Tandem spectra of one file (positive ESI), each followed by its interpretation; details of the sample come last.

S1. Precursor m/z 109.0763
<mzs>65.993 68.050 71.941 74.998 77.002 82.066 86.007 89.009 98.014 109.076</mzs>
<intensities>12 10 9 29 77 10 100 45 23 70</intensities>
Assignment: Composition C6H9N2+; not identified further. May be an in-source fragment. Some main peaks are unassigned, so the spectrum may be mixed. Retention time: 16.4 min.

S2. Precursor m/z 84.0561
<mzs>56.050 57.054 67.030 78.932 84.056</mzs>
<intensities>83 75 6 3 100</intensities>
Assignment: Likely formula C3H5N3 ([M+H]+, ion C3H6N3+). Retention time: 16.3 min.

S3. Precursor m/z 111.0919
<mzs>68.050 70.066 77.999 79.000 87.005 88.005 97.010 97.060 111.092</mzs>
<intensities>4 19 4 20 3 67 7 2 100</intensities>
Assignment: Composition C6H11N2+; not identified further. This scan alone may not settle the call. Retention time: 16.5 min.

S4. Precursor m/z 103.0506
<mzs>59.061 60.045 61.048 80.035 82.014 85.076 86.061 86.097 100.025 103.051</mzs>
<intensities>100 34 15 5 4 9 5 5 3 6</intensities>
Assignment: Likely formula C3H6N2O2 ([M+H]+, ion C3H7N2O2+). Retention time: 16.3 min.
Peak formulas, by exact mass: 103.051: C3H7N2O2+ precursor | 60.045: C2H6NO+ (HNCO lost) | 59.061: C2H7N2+ (CO2 lost)
Structure candidates for C3H6N2O2 [M+H]+, most likely first: 34% Cycloserine, NC1CONC1=O | 5% 3-Amino-2-oxazolidone, NN1CCOC1=O | 61% other

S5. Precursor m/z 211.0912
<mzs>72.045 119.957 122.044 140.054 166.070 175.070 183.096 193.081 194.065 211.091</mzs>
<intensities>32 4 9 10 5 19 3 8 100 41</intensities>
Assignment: Losses from the precursor: NH3 to 194.065, 2 H2O to 175.070. Small ions: 72.045 C3H6NO+. Retention time: 16.5 min.

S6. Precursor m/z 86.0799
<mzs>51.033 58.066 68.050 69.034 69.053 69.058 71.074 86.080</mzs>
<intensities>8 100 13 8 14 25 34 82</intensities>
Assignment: Losses from the precursor: NH3 to 69.053. Retention time: 16.3 min.

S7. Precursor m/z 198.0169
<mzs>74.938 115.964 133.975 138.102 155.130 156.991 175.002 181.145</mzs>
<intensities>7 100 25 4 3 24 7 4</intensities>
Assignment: Likely inorganic or metal-containing ion. Retention time: 16.5 min.

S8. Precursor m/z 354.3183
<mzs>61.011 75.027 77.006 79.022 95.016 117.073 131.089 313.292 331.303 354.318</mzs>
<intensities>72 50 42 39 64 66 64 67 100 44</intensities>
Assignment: No confident match or formula. Retention time: 16.6 min.

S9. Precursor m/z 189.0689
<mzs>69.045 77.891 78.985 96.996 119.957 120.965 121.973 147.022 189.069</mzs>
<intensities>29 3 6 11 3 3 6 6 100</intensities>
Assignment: Likely formula C7H12N2O2S ([M+H]+, ion C7H13N2O2S+). This scan alone may not settle the call. Retention time: 16.4 min.
Peak formulas, by exact mass: 189.069: C7H13N2O2S+ precursor | 147.022: C4H7N2O2S+ (C3H6 lost) | 78.985: CH3O2S+ | 69.045: C3H5N2+

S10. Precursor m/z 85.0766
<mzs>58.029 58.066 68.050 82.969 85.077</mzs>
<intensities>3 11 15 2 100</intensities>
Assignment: Likely formula C4H8N2 ([M+H]+, ion C4H9N2+). Retention time: 16.3 min.
Peak formulas, by exact mass: 85.077: C4H9N2+ precursor | 68.050: C4H6N+ (NH3 lost) | 58.066: C3H8N+ (HCN lost)

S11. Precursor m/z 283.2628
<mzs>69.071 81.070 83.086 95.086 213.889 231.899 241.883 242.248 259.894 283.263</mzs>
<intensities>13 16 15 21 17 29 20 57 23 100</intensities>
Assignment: Best ion formula, uncertain: C18H35O2+. Retention time: 16.5 min.

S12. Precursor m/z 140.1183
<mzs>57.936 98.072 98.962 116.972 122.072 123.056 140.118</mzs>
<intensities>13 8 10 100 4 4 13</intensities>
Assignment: Best ion formula, uncertain: C7H14N3+. Some main peaks are unassigned, so the spectrum may be mixed. Retention time: 16.3 min.

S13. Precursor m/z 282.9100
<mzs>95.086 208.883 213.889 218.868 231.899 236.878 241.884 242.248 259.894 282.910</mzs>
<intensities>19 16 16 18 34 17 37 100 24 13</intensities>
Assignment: Likely inorganic or metal-containing ion. This scan alone may not settle the call. Retention time: 16.4 min.

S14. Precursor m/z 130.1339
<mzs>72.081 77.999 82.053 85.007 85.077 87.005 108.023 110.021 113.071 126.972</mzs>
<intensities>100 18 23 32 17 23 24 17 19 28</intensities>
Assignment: Likely formula C6H15N3 ([M+H]+, ion C6H16N3+). Some main peaks are unassigned, so the spectrum may be mixed. Retention time: 16.6 min.

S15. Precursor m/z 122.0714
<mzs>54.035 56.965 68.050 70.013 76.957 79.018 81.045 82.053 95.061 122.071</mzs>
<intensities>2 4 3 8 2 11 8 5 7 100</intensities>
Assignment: Composition C6H8N3+; not identified further. Retention time: 16.4 min.

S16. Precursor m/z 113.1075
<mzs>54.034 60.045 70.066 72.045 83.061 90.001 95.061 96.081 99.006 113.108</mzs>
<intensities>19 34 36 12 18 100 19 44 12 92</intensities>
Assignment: Composition C6H13N2+; not identified further. May be an in-source fragment. Retention time: 16.4 min.

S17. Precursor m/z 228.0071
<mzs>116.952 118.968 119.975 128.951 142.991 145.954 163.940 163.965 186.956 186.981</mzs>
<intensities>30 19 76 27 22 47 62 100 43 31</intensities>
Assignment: Likely inorganic or metal-containing ion. Retention time: 16.4 min.

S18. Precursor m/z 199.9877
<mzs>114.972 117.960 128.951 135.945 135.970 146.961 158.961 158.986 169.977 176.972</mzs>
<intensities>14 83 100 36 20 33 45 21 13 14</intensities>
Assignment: Likely inorganic or metal-containing ion. Retention time: 16.3 min.

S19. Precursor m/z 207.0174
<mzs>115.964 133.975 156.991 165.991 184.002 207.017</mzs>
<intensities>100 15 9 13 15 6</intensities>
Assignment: Likely inorganic or metal-containing ion. Retention time: 16.5 min.

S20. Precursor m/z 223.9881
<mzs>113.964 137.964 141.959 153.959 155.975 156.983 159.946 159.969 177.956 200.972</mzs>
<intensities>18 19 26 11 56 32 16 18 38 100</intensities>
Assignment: Likely inorganic or metal-containing ion. Retention time: 16.4 min.

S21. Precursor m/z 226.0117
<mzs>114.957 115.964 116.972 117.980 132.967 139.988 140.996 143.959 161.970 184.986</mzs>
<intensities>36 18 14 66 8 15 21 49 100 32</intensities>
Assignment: Likely inorganic or metal-containing ion. Retention time: 16.4 min.

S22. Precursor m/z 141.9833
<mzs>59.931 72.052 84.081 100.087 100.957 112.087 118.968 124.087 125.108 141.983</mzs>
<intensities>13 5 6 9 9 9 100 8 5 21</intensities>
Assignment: No annotation. Retention time: 16.4 min.

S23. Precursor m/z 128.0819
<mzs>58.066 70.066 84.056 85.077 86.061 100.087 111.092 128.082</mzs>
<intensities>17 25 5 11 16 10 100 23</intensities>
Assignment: Best ion formula, uncertain: C5H10N3O+. Retention time: 16.5 min.

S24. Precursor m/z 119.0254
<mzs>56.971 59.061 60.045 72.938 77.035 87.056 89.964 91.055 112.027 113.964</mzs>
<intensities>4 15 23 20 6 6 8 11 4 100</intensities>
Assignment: Likely inorganic or metal-containing ion. Retention time: 16.3 min.

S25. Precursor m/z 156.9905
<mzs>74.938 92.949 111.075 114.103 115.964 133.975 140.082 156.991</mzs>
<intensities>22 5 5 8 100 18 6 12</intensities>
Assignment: Likely inorganic or metal-containing ion. Retention time: 16.3 min.

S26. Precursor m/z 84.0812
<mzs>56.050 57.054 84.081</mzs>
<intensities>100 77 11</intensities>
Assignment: Likely formula C5H9N ([M+H]+, ion C5H10N+). Retention time: 16.3 min.
Peak formulas, by exact mass: 84.081: C5H10N+ precursor | 56.050: C3H6N+ (C2H4 lost)

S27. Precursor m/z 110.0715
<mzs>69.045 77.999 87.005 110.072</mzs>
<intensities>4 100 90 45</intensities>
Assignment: Composition C5H8N3+; not identified further. This scan alone may not settle the call. Some main peaks are unassigned, so the spectrum may be mixed. Retention time: 16.4 min.

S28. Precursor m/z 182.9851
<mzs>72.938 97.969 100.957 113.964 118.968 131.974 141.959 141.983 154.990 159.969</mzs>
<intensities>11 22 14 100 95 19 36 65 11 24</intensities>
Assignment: Probably not a sample metabolite as such: iron adduct ion, FeC5H7N2O2+. Retention time: 16.3 min.

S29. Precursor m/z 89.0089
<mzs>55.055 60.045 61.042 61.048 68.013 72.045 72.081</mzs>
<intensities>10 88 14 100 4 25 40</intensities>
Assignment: Unassigned. Retention time: 16.5 min.

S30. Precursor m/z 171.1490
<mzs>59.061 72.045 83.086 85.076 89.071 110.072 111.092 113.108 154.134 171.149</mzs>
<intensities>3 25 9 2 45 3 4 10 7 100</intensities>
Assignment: [M+H]+ of C9H18N2O; best candidate, uncertain: 3-Cyclohexyl-1,1-dimethylurea, CN(C)C(=O)NC1CCCCC1. Retention time: 16.5 min.
Peak formulas, by exact mass: 171.149: C9H19N2O+ precursor | 113.108: C6H13N2+ (C3H6O lost) | 111.092: C6H11N2+ (C3H8O lost) | 89.071: C3H9N2O+ (C6H10 lost) | 85.076: C4H9N2+ (C5H10O lost) | 83.086: C6H11+ (C3H8N2O lost) | 72.045: C3H6NO+ (C6H13N lost) | 59.061: C2H7N2+
Structure candidates for C9H18N2O [M+H]+, most likely first: 67% 3-Cyclohexyl-1,1-dimethylurea, CN(C)C(=O)NC1CCCCC1 | 33% other

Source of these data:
Sample origin: Gossypium
Acquired on: Q Exactive
Preparation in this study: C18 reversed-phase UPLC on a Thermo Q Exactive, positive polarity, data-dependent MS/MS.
Material: cotton leaves
Method: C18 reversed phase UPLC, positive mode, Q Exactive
Study: Massive Cotton pos gutcontent faeces
